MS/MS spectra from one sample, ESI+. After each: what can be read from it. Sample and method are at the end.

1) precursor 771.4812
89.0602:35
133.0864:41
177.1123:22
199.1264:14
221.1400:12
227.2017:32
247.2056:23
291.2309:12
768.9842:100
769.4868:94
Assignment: Fragments with one fitting formula: 89.0602 C4H9O2+. Often a marker: 89.0602 (polyethylene glycol unit); isomers are possible. Retention time: 368 s.

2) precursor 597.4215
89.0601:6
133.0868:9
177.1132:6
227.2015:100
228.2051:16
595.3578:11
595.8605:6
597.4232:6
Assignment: [M+H]+ of C30H60O11; a weak lead is CCCCCCCCCCCC(=O)OCCOCCOCCOCCOCCOCCOCCOCCOCCO or something close to it. Estimated probability 0.70. Retention time: 372 s.
Structure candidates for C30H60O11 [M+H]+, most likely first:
  CCCCCCCCCCCC(=O)OCCOCCOCCOCCOCCOCCOCCOCCOCCO (70%)
  none of these (30%)

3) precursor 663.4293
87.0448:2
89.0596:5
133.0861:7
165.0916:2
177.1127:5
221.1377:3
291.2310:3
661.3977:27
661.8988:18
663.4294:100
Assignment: Peaks explained: 133.0861 C6H13O3+, 89.0596 C4H9O2+. Tentative composition C32H64NaO12+. Retention time: 370 s.

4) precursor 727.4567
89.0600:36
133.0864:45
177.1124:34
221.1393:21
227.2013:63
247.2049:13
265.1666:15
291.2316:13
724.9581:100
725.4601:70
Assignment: Fragments with one fitting formula: 89.0600 C4H9O2+. Often a marker: 89.0600 (polyethylene glycol unit); isomers are possible. Retention time: 369 s.

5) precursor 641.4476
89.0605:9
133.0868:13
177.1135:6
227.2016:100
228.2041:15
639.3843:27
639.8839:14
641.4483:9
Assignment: Peaks explained: 227.2016 C14H27O2+, 177.1135 C8H17O4+, 133.0868 C6H13O3+, 89.0605 C4H9O2+. Likely CCCCCCCCCCCC(=O)OCCOCCOCCOCCOCCOCCOCCOCCOCCOCCO or a close isomer (C32H64O12, [M+H]+). Estimated probability 0.76. Retention time: 372 s.
Structure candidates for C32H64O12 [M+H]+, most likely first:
  CCCCCCCCCCCC(=O)OCCOCCOCCOCCOCCOCCOCCOCCOCCOCCO (76%)
  none of these (24%)

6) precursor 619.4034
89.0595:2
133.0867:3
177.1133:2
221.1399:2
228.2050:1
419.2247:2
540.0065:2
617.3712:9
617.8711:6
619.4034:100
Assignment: Tentative composition C30H60NaO11+. Retention time: 371 s.

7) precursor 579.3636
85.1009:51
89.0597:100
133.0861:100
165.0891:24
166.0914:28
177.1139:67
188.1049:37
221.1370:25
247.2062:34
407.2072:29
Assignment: Fragments with one fitting formula: 89.0597 C4H9O2+, 85.1009 C6H13+. Often a marker: 89.0597 (polyethylene glycol unit); isomers are possible. Retention time: 368 s.

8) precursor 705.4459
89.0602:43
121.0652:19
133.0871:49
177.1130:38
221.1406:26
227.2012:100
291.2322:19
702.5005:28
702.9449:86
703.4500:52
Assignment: Fragments with one fitting formula: 133.0871 C6H13O3+, 89.0602 C4H9O2+. Often a marker: 133.0871 (polyethylene glycol unit), 89.0602 (polyethylene glycol unit); isomers are possible. Retention time: 369 s.

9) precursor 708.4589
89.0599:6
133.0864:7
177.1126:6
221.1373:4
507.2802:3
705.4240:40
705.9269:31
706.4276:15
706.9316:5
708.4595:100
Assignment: Fragments with one fitting formula: 89.0599 C4H9O2+. Often a marker: 89.0599 (polyethylene glycol unit); isomers are possible. Retention time: 370 s.

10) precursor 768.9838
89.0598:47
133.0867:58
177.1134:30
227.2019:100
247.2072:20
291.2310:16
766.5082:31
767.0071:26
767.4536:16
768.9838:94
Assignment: Fragments with one fitting formula: 133.0867 C6H13O3+, 89.0598 C4H9O2+. Often a marker: 133.0867 (polyethylene glycol unit), 89.0598 (polyethylene glycol unit); isomers are possible. Retention time: 370 s.

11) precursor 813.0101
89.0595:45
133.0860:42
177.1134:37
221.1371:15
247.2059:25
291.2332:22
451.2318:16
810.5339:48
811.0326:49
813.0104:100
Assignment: Fragments with one fitting formula: 89.0595 C4H9O2+. Often a marker: 89.0595 (polyethylene glycol unit); isomers are possible. Retention time: 368 s.

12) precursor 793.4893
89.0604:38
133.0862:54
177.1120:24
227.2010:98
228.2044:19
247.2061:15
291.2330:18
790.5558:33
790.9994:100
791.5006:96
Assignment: Fragments with one fitting formula: 89.0604 C4H9O2+. Often a marker: 89.0604 (polyethylene glycol unit); isomers are possible. Retention time: 369 s.

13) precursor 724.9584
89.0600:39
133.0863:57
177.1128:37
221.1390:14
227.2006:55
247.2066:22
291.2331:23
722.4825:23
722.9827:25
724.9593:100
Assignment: Fragments with one fitting formula: 89.0600 C4H9O2+. Often a marker: 89.0600 (polyethylene glycol unit); isomers are possible. Retention time: 369 s.

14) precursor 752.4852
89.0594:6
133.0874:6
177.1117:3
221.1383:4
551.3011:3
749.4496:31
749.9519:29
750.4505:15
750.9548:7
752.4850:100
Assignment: Fragments with one fitting formula: 133.0874 C6H13O3+, 89.0594 C4H9O2+. Often a marker: 133.0874 (polyethylene glycol unit), 89.0594 (polyethylene glycol unit); isomers are possible. Retention time: 370 s.

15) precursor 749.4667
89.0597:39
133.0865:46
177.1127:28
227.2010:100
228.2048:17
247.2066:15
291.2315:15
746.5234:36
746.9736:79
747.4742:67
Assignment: Fragments with one fitting formula: 133.0865 C6H13O3+, 89.0597 C4H9O2+. Often a marker: 133.0865 (polyethylene glycol unit), 89.0597 (polyethylene glycol unit); isomers are possible. Retention time: 369 s.

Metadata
Species: Homo sapiens
Mass spectrometer: maXis impact HD
This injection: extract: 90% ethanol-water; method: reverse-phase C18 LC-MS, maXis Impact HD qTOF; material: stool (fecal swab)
Data set: American Gut Phase 1 - Metabolomics
